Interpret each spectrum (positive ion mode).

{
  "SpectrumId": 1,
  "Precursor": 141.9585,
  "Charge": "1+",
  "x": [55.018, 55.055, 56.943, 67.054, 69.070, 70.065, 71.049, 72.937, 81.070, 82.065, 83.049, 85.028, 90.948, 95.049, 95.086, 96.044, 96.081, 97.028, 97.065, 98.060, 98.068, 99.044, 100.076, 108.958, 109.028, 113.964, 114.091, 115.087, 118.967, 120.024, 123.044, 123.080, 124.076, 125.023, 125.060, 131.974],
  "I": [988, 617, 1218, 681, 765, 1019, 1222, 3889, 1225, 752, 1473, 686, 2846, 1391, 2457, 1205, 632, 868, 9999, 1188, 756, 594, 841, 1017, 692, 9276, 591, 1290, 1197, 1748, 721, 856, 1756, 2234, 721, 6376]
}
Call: Reads as iron adduct ion (FeC3H4NO2+). Confidence 0.97. Retention 0.4 min.

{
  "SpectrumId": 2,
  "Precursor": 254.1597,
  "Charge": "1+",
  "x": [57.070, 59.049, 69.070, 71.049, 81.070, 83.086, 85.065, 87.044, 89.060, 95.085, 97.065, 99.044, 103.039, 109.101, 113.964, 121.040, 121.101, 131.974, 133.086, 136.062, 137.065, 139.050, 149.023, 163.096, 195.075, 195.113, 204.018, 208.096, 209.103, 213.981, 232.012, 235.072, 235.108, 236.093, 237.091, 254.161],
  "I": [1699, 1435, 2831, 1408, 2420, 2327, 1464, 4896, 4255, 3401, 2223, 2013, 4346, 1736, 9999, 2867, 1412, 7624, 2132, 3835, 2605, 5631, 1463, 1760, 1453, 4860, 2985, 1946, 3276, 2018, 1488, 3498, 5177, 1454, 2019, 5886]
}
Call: Ion formula probably C10H24NO6+. A better scan would help confirm this. Retention 0.4 min.

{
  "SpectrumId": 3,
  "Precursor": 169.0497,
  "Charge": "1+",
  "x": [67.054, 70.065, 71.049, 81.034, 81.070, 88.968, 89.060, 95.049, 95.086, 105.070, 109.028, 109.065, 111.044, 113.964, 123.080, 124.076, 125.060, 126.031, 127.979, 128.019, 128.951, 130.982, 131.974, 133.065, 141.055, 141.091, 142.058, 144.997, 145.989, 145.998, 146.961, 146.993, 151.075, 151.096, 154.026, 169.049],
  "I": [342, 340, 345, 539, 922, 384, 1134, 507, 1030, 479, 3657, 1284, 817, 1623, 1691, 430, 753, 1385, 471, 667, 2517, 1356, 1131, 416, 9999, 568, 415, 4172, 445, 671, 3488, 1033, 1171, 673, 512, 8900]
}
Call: Likely formula C8H8O4 ([M+H]+, ion C8H9O4+). Retention 0.4 min.

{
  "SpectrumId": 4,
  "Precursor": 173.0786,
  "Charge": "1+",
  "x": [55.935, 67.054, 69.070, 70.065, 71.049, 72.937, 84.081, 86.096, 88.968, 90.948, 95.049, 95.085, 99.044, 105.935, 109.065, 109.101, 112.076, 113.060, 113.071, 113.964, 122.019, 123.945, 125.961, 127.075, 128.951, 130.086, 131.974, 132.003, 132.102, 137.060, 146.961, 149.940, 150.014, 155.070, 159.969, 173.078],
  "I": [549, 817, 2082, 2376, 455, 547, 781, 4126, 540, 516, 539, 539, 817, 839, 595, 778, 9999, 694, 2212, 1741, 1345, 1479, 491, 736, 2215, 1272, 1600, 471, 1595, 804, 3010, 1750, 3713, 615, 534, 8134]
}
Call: Fragments with one fitting formula: 113.071 C5H9N2O+, 99.044 C5H7O2+, 70.065 C4H8N+. Often a marker: 70.065 (proline immonium); isomers are possible. Retention 0.4 min.

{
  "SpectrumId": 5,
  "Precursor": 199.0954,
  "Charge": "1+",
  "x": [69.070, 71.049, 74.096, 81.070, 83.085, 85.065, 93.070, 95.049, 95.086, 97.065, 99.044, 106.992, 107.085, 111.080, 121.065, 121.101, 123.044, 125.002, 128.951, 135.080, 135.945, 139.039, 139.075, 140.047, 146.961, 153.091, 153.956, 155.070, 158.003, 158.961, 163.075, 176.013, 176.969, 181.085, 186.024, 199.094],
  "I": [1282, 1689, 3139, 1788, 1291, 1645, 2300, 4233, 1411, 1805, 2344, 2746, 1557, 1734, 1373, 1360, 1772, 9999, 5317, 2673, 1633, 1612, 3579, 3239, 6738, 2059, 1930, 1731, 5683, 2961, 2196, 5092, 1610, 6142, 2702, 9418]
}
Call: Neutral losses: H2O to 181.085, 2 H2O to 163.075, C2H4O2 to 139.075, CH2O2 + H2O to 135.080. Fragments with one fitting formula: 155.070 C8H11O3+, 139.075 C8H11O2+, 139.039 C7H7O3+, 135.080 C9H11O+, 123.044 C7H7O2+, 121.101 C9H13+, 121.065 C8H9O+, 111.080 C7H11O+, 107.085 C8H11+, 99.044 C5H7O2+, 97.065 C6H9O+, 95.086 C7H11+, 95.049 C6H7O+, 93.070 C7H9+, 85.065 C5H9O+, 83.085 C6H11+, 81.070 C6H9+, 71.049 C4H7O+, 69.070 C5H9+. Retention 0.5 min.

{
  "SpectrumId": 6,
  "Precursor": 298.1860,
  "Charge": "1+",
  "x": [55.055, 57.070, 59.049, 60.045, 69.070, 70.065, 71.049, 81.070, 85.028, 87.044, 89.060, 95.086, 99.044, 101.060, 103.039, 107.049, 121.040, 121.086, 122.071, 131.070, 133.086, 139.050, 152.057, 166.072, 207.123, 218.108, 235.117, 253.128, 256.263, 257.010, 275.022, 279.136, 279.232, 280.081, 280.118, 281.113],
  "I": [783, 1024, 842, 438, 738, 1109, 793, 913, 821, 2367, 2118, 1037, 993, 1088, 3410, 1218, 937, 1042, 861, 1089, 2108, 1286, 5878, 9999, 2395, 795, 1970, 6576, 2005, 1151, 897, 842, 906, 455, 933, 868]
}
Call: Likely formula C12H24O7 ([M+NH4]+, ion C12H28NO7+). A better scan would help confirm this. Confidence 0.90. Retention 0.5 min.
Ranked candidates for C12H24O7 [M+NH4]+: CCOC(=O)COCCOCCOCCOCCO 43%; something else 57%
Peaks: 253.128 C10H21O7+ (C2H7N lost); 235.117 C10H19O6+ (C2H9NO lost); 207.123 C9H19O5+ (C3H9NO2 lost); 133.086 C6H13O3+; 131.070 C6H11O3+; 121.086 C5H13O3+; 107.049 C7H7O+; 103.039 C4H7O3+; 101.060 C5H9O2+; 99.044 C5H7O2+; 95.086 C7H11+; 89.060 C4H9O2+; 87.044 C4H7O2+; 85.028 C4H5O2+; 81.070 C6H9+; 71.049 C4H7O+; 69.070 C5H9+; 59.049 C3H7O+; 57.070 C4H9+; 55.055 C4H7+

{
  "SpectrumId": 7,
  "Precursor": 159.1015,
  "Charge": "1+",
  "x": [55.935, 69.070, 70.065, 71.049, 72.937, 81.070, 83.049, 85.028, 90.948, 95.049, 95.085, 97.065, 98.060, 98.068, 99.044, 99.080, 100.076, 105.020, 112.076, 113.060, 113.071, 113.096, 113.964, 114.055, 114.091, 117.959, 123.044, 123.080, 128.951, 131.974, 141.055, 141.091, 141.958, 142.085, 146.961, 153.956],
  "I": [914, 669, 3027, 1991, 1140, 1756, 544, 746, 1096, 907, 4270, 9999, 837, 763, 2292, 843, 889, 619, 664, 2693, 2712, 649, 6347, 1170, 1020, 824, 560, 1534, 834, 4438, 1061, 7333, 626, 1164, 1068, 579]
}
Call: Neutral losses: H2O to 141.091, 2 H2O to 123.080, C2H6O to 113.060, CH2O2 + H2O to 95.085. Fragments with one fitting formula: 141.091 C8H13O2+, 114.091 C6H12NO+, 114.055 C5H8NO2+, 113.096 C7H13O+, 113.071 C5H9N2O+, 113.060 C6H9O2+, 112.076 C6H10NO+, 100.076 C5H10NO+, 99.080 C6H11O+, 99.044 C5H7O2+, 98.060 C5H8NO+, 97.065 C6H9O+, 95.085 C7H11+, 85.028 C4H5O2+, 83.049 C5H7O+, 81.070 C6H9+, 71.049 C4H7O+, 69.070 C5H9+. Retention 0.5 min.

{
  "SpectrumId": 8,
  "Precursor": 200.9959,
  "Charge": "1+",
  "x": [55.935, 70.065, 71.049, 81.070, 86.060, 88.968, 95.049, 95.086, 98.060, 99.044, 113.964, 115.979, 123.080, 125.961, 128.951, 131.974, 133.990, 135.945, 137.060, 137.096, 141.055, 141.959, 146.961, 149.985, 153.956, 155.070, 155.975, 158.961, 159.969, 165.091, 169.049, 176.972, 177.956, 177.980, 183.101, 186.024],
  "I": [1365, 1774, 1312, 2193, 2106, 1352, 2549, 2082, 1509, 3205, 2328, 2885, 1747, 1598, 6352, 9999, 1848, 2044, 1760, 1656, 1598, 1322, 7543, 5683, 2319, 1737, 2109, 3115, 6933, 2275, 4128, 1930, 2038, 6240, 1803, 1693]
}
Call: Reads as iron adduct ion (FeC5H9N2O3+). Confidence 0.91. Retention 0.5 min.

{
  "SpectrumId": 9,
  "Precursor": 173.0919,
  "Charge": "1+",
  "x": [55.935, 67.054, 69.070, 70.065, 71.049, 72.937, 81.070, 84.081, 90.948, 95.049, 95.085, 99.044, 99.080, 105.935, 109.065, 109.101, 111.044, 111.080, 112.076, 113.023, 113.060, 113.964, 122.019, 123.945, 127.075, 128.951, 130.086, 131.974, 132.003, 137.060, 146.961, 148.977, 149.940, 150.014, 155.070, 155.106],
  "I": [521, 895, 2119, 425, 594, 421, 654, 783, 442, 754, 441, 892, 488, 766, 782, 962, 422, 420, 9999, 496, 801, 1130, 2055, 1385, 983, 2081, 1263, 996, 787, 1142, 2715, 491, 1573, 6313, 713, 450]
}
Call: The ion is C7H13N2O3+. A better scan would help confirm this. Some main peaks are unassigned, so the spectrum may be mixed. Retention 0.5 min.

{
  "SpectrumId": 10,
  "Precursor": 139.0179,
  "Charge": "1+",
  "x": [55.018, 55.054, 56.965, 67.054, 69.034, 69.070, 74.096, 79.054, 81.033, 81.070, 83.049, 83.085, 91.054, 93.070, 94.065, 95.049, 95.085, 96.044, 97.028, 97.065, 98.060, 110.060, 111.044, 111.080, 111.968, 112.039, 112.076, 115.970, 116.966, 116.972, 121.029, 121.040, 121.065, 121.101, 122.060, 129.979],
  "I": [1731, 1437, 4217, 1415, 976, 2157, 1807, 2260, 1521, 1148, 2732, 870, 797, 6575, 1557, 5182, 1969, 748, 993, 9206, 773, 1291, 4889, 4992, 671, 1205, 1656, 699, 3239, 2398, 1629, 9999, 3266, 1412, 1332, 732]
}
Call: Fragments with one fitting formula: 55.054 C4H7+. Retention 0.5 min.

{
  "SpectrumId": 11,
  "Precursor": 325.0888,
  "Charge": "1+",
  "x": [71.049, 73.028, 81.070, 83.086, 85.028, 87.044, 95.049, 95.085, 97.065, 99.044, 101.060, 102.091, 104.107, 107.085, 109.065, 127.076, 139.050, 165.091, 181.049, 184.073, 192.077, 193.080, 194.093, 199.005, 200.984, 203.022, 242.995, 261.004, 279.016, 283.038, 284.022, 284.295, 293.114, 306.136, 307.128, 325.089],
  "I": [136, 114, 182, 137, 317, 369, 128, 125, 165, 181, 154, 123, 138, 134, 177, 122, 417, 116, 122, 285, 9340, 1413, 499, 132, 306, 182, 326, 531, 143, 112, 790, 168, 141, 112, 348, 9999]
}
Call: Ion formula probably C13H18NaO8+. Another ion of the same compound would help confirm this. Retention 0.5 min.

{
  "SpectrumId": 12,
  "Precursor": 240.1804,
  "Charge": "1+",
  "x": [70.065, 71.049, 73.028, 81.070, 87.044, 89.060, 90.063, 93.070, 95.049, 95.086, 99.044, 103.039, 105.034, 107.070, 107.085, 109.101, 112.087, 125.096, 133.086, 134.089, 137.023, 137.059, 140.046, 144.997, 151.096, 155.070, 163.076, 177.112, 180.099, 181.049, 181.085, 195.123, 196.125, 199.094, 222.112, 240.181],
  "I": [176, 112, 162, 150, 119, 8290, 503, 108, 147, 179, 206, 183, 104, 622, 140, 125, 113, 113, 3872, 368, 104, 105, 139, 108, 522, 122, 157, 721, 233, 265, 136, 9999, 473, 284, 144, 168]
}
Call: [M+NH4]+ of C10H22O5, probably 3,6,9,12-Tetraoxatetradecan-1-ol, CCOCCOCCOCCOCCO. Class: Organooxygen compounds. Confidence 0.72. Retention 0.5 min.
Ranked candidates for C10H22O5 [M+NH4]+: 3,6,9,12-Tetraoxatetradecan-1-ol, CCOCCOCCOCCOCCO 72%; something else 28%
Peaks: 240.181 C10H26NO5+ (precursor); 195.123 C8H19O5+ (C2H7N lost); 177.112 C8H17O4+ (C2H9NO lost); 151.096 C6H15O4+ (C4H11NO lost); 107.070 C4H11O3+; 89.060 C4H9O2+

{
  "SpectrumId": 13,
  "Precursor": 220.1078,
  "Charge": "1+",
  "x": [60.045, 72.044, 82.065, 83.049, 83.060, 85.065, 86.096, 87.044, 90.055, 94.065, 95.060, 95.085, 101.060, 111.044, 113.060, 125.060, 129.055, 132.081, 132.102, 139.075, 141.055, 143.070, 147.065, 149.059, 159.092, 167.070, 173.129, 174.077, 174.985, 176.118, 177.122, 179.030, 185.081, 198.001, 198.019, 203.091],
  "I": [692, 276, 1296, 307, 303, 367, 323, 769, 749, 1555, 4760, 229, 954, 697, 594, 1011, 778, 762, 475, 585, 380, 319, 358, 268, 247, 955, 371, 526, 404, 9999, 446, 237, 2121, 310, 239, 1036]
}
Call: Likely formula C11H13N3O2 ([M+H]+, ion C11H14N3O2+). Confidence 0.90. Retention 0.5 min.
Peaks: 176.118 C10H14N3+ (CO2 lost); 139.075 C8H11O2+ (C3H3N3 lost); 132.081 C9H10N+ (C2H4N2O2 lost); 125.060 C7H9O2+ (C4H5N3 lost); 113.060 C6H9O2+; 111.044 C6H7O2+; 101.060 C5H9O2+; 95.060 C5H7N2+; 94.065 C6H8N+; 90.055 C3H8NO2+; 87.044 C4H7O2+; 82.065 C5H8N+; 60.045 C2H6NO+

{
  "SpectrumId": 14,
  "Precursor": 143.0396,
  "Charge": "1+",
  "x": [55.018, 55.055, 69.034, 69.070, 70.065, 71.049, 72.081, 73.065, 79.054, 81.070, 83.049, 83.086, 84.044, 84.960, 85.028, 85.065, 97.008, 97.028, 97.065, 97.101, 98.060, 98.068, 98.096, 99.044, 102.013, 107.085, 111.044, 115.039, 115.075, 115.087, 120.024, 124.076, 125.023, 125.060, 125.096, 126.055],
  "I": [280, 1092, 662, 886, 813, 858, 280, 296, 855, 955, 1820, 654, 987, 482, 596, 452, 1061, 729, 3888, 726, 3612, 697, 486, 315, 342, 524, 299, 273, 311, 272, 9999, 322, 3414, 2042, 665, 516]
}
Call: Fragments with one fitting formula: 98.060 C5H8NO+, 97.065 C6H9O+, 84.044 C4H6NO+, 83.049 C5H7O+, 81.070 C6H9+, 79.054 C6H7+, 71.049 C4H7O+, 70.065 C4H8N+, 69.070 C5H9+, 69.034 C4H5O+. Retention 0.5 min.

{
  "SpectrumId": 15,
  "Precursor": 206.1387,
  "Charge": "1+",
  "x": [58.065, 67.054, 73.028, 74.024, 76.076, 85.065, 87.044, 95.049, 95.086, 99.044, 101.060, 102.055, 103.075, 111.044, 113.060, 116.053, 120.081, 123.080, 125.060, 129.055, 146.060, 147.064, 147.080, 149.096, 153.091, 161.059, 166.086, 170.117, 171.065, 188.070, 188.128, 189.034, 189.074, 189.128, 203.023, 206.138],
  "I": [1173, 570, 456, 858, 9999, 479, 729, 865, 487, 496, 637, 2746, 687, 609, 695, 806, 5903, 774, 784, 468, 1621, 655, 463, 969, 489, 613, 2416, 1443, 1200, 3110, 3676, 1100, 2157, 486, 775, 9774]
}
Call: [M+H]+ of C9H19NO4; probably Dexpanthenol, CC(C)(CO)C(O)C(=O)NCCCO or a near isomer. Confidence 0.75. Retention 0.5 min.
Ranked candidates for C9H19NO4 [M+H]+: Dexpanthenol, CC(C)(CO)C(O)C(=O)NCCCO 40%; 2,2-dihydroxy-N-(3-hydroxypropyl)-3,3-dimethylbutanamide, CC(C)(C)C(O)(O)C(=O)NCCCO 6%; 2,4-dihydroxy-2-(3-hydroxypropylamino)-3,3-dimethylbutanal, CC(C)(CO)C(O)(C=O)NCCCO 4%; something else 50%
Peaks: 206.138 C9H20NO4+ (precursor); 188.128 C9H18NO3+ (H2O lost); 170.117 C9H16NO2+ (2 H2O lost); 153.091 C9H13O2+ (2 H2O + NH3 lost); 129.055 C6H9O3+ (C3H11NO lost); 125.060 C7H9O2+ (C2H11NO2 lost); 123.080 C8H11O+ (CH9NO3 lost); 120.081 C8H10N+ (CH10O4 lost); 113.060 C6H9O2+ (C3H11NO2 lost); 111.044 C6H7O2+ (C3H13NO2 lost); 103.075 C5H11O2+; 102.055 C4H8NO2+; 101.060 C5H9O2+; 99.044 C5H7O2+; 95.086 C7H11+; 95.049 C6H7O+; 87.044 C4H7O2+; 85.065 C5H9O+; 76.076 C3H10NO+; 74.024 C2H4NO2+; 73.028 C3H5O2+; 67.054 C5H7+; 58.065 C3H8N+

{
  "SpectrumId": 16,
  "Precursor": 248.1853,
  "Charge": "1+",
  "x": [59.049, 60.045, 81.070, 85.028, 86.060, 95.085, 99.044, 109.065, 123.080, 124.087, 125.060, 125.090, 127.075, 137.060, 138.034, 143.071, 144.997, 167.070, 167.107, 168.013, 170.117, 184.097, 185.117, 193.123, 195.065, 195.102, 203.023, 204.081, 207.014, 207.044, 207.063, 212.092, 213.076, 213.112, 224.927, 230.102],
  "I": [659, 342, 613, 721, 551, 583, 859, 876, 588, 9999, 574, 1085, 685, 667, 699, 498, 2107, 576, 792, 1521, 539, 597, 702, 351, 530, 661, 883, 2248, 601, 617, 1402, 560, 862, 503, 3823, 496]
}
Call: Ion formula probably C12H26NO4+. A better scan would help confirm this. Retention 0.5 min.

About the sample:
Source given for the study: built environment
MS platform: Q Exactive
Preparation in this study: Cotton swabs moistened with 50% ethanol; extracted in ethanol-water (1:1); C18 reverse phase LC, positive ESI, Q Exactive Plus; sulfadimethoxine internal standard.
Run details: material: metal surface swab; surface location: door_handle_lab; method: C18 positive ESI Q Exactive Plus; setting: research building; extract: 50% ethanol
Project: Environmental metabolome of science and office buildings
Keywords: built environment
